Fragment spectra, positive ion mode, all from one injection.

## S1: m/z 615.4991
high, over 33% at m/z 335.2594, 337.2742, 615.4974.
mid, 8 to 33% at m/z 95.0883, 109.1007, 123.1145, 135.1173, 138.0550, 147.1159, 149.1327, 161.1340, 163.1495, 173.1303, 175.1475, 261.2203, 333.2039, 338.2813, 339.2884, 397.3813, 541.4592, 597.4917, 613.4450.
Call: Ion formula C39H67O5+; adduct and structure open. A better scan would help confirm this. Elutes at 9.5 min.

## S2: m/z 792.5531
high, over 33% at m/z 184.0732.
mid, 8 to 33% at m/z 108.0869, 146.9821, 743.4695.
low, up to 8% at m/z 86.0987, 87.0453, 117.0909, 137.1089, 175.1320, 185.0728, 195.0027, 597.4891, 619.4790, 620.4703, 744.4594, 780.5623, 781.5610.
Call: Ion formula probably C45H79NO8P+. Elutes at 10.6 min.
Fragment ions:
  m/z 620.4703 C33H67NO7P+
  m/z 184.0732 C5H15NO4P+
  m/z 117.0909 C6H13O2+
  m/z 87.0453 C4H7O2+

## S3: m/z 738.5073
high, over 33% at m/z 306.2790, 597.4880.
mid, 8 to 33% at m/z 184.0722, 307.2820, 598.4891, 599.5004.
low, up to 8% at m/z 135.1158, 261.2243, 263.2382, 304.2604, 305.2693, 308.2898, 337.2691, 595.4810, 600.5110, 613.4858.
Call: Ion formula C41H73NO8P+; adduct and structure open. Elutes at 10.7 min.

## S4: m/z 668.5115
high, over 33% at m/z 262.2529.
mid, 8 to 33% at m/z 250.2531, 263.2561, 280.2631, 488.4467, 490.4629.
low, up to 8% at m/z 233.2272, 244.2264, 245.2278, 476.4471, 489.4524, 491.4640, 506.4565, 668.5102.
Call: A weak lead: HexCer 32:3;O2, C38H69NO8, [M+H]+. (p = 0.62). Elutes at 9.5 min.
Fragment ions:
  m/z 668.5102 C38H70NO8+ precursor
  m/z 506.4565 C32H60NO3+
  m/z 490.4629 C32H60NO2+
  m/z 488.4467 C32H58NO2+
  m/z 262.2529 C18H32N+
  m/z 250.2531 C17H32N+
  m/z 245.2278 C18H29+

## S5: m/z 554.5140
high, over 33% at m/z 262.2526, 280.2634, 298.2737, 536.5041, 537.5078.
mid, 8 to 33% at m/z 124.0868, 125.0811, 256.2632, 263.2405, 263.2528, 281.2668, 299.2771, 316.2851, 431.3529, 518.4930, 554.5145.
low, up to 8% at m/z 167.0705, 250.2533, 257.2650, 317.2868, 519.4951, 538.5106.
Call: Ion formula C34H68NO4+; adduct and structure open. A better scan would help confirm this. Elutes at 10.7 min.

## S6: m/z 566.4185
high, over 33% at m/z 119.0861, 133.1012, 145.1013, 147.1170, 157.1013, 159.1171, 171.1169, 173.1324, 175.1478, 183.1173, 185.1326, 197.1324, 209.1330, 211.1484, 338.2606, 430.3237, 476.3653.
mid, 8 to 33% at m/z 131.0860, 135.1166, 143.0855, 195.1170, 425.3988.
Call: A weak lead: LPE 24:0, C29H60NO7P, [M+H]+. A better scan would help confirm this. (p = 0.69). Elutes at 9.7 min.
Fragment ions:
  m/z 425.3988 C27H53O3+
  m/z 211.1484 C16H19+
  m/z 209.1330 C16H17+
  m/z 197.1324 C15H17+
  m/z 195.1170 C15H15+
  m/z 185.1326 C14H17+
  m/z 183.1173 C14H15+
  m/z 173.1324 C13H17+
  m/z 171.1169 C13H15+
  m/z 159.1171 C12H15+
  m/z 157.1013 C12H13+
  m/z 147.1170 C11H15+
  m/z 145.1013 C11H13+
  m/z 143.0855 C11H11+
  m/z 135.1166 C10H15+
  m/z 133.1012 C10H13+
  m/z 131.0860 C10H11+
  m/z 119.0861 C9H11+

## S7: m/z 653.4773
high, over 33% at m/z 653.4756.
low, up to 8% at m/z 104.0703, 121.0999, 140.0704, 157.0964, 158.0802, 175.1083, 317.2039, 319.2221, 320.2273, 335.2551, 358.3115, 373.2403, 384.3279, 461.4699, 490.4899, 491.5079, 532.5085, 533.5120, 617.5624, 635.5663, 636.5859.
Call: Ion formula probably C39H66NaO6+. A better scan would help confirm this. Elutes at 10.6 min.

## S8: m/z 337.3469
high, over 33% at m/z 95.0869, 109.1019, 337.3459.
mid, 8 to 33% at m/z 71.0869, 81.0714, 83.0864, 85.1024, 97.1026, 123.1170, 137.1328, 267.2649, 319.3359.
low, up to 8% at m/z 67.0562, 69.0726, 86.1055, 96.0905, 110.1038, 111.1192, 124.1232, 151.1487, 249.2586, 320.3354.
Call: Small ions: 151.1487 C11H19+, 137.1328 C10H17+, 123.1170 C9H15+, 109.1019 C8H13+, 83.0864 C6H11+. No formula scored well. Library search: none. Elutes at 10.1 min.

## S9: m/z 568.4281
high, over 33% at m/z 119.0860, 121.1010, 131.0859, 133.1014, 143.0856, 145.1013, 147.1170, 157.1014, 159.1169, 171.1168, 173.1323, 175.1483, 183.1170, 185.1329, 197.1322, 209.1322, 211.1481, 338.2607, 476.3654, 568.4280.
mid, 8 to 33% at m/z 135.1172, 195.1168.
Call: Small ions: 171.1168 C13H15+, 159.1169 C12H15+, 157.1014 C12H13+, 147.1170 C11H15+, 145.1013 C11H13+, 143.0856 C11H11+, 135.1172 C10H15+, 133.1014 C10H13+, 131.0859 C10H11+, 121.1010 C9H13+, 119.0860 C9H11+. No formula scored well. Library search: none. Elutes at 9.7 min.

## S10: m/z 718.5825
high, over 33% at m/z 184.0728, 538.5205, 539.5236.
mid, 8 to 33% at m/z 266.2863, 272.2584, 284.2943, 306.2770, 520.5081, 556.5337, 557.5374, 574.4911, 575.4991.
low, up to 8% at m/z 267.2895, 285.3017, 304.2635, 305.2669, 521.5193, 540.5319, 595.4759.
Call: Precursor loses C6H10O5 to 556.5337, C6H12O6 to 538.5205. No formula scored well. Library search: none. Elutes at 10.6 min.

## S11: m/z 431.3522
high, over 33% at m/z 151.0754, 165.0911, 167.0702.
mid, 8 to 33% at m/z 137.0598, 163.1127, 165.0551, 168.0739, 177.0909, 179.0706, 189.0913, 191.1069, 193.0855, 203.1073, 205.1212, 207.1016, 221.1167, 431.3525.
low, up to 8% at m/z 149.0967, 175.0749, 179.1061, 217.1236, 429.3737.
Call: Likely formula C28H46O3 ([M+H]+, ion C28H47O3+). (p = 0.71). Elutes at 10.7 min.
Fragment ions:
  m/z 431.3525 C28H47O3+ precursor
  m/z 217.1236 C14H17O2+
  m/z 207.1016 C12H15O3+
  m/z 203.1073 C13H15O2+
  m/z 191.1069 C12H15O2+
  m/z 189.0913 C12H13O2+
  m/z 179.0706 C10H11O3+
  m/z 177.0909 C11H13O2+
  m/z 167.0702 C9H11O3+
  m/z 165.0911 C10H13O2+
  m/z 165.0551 C9H9O3+
  m/z 163.1127 C11H15O+
  m/z 151.0754 C9H11O2+
  m/z 149.0967 C10H13O+
  m/z 137.0598 C8H9O2+
Possible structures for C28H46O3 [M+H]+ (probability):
  11% CC1=C(C)C2=C(CCC(C)(CCCC(C)CCCC(C)CCCC(C)C)O2)C(=O)C1=O
  6% CC(=CCC1=C(O)C(C)=C(C)C(=O)C1=O)CCCC(C)CCCC(C)CCCC(C)C
  5% Cc1c(O)cc2c(c1C)OC(C)(CCCC(C)CCCC(C)CCCC(C)C)CC2=O
  3% Cc1c(O)cc2c(c1C=O)OC(C)(CCCC(C)CCCC(C)CCCC(C)C)CC2
  75% something else

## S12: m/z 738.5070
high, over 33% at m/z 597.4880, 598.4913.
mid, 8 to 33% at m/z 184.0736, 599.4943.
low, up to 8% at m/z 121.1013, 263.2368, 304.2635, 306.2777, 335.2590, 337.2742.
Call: Ion formula C41H73NO8P+; adduct and structure open. Elutes at 10.1 min.

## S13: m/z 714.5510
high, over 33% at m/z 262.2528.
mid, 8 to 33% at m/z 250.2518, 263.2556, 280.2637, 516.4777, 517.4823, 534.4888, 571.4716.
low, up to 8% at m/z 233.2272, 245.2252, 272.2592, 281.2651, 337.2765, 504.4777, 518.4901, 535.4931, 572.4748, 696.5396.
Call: A weak lead: HexCer 34:2;O3, C40H75NO9, [M+H]+. (p = 0.52). Elutes at 10.1 min.
Fragment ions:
  m/z 534.4888 C34H64NO3+
  m/z 504.4777 C33H62NO2+
  m/z 280.2637 C18H34NO+
  m/z 272.2592 C16H34NO2+
  m/z 262.2528 C18H32N+
  m/z 233.2272 C17H29+

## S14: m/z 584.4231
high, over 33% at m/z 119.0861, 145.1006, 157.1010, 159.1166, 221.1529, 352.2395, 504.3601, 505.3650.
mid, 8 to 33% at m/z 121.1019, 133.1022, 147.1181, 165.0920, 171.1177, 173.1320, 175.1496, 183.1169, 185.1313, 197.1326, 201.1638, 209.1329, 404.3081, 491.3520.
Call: Small ions: 171.1177 C13H15+, 147.1181 C11H15+, 133.1022 C10H13+, 121.1019 C9H13+, 119.0861 C9H11+. No formula scored well. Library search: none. Elutes at 9.5 min.

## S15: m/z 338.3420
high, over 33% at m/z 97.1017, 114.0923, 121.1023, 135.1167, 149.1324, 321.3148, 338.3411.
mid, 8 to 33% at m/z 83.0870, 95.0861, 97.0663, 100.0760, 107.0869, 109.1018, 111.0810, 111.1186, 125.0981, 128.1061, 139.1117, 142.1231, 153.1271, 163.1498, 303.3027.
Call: Candidate ion formulas, none certain: C22H44NO+ 0.75. Top candidate: [M+H]+ of C22H43NO. Assuming C22H44NO+: assigned ions: 163.1498 C12H19+, 153.1271 C10H17O+, 149.1324 C11H17+, 142.1231 C8H16NO+, 139.1117 C9H15O+, 135.1167 C10H15+, 121.1023 C9H13+, 114.0923 C6H12NO+, 111.0810 C7H11O+, 109.1018 C8H13+, 107.0869 C8H11+, 100.0760 C5H10NO+, 97.1017 C7H13+, 95.0861 C7H11+. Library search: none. Elutes at 9.7 min.

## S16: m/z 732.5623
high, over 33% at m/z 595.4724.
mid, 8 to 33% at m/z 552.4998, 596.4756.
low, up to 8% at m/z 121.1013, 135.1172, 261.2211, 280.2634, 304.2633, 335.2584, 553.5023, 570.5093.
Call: Ion formula C40H78NO10+; adduct and structure open. Elutes at 9.7 min.

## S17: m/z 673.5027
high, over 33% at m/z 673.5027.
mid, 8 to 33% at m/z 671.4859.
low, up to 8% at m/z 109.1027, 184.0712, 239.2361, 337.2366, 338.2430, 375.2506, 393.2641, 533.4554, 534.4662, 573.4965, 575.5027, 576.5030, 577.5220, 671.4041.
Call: Ion formula probably C39H70NaO7+. (p = 0.78). Elutes at 10.1 min.
Fragment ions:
  m/z 673.5027 C39H70NaO7+ precursor
  m/z 577.5220 C37H69O4+ loss of C2HNaO3
  m/z 575.5027 C35H68NaO4+ loss of C4H2O3
  m/z 533.4554 C32H62NaO4+
  m/z 375.2506 C21H36NaO4+
  m/z 337.2366 C18H34NaO4+

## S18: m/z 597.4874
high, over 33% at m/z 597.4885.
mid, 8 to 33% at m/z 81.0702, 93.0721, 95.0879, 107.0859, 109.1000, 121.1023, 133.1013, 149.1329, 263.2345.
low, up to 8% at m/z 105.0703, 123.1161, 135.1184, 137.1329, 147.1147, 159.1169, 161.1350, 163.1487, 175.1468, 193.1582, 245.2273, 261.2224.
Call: Small ions: 163.1487 C12H19+, 159.1169 C12H15+, 149.1329 C11H17+, 137.1329 C10H17+, 133.1013 C10H13+, 121.1023 C9H13+, 107.0859 C8H11+, 105.0703 C8H9+, 81.0702 C6H9+. No formula scored well. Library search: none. Elutes at 10.2 min.

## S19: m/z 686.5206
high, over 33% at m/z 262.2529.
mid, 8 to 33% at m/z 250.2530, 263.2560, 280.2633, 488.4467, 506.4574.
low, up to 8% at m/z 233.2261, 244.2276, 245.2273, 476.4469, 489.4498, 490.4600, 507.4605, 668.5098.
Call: A weak lead: HexCer 32:2;O3, C38H71NO9, [M+H]+. (p = 0.62). Elutes at 9.5 min.
Fragment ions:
  m/z 668.5098 C38H70NO8+ loss of H2O
  m/z 506.4574 C32H60NO3+
  m/z 488.4467 C32H58NO2+
  m/z 476.4469 C31H58NO2+
  m/z 262.2529 C18H32N+
  m/z 250.2530 C17H32N+
  m/z 245.2273 C18H29+
  m/z 244.2276 C14H30NO2+

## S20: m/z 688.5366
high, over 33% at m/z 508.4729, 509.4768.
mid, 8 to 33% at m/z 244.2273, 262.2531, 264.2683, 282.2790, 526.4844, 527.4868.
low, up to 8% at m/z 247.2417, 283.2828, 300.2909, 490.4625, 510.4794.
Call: A weak lead: HexCer 32:1;O3, C38H73NO9, [M+H]+. (p = 0.55). Elutes at 9.6 min.
Fragment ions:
  m/z 526.4844 C32H64NO4+
  m/z 508.4729 C32H62NO3+
  m/z 490.4625 C32H60NO2+
  m/z 262.2531 C18H32N+
  m/z 244.2273 C14H30NO2+

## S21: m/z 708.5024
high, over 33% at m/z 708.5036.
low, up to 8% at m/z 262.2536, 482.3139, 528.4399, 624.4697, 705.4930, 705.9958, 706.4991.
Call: Ion formula C38H71NNaO9+; adduct and structure open. Another ion of the same compound would help confirm this. Elutes at 9.5 min.

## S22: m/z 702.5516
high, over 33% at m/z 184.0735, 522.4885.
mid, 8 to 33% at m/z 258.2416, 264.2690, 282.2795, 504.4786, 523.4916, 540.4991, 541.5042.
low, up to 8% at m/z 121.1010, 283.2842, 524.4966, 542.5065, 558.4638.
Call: Precursor loses C6H10O5 to 540.4991, C6H12O6 to 522.4885. No formula scored well. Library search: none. Elutes at 9.9 min.

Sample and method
Source given for the study: food metagenome
Instrument: maXis
Material: Lentils_dry_cooked_NS_as_to_fat_added_in_cooking
Extract: ethanol-water (19:1)
Method: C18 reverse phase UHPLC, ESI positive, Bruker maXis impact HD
Setting: solid material, frozen
Food category: food_source_plant
Title: GFOP - Food - Beverage - Data set 1
Keywords: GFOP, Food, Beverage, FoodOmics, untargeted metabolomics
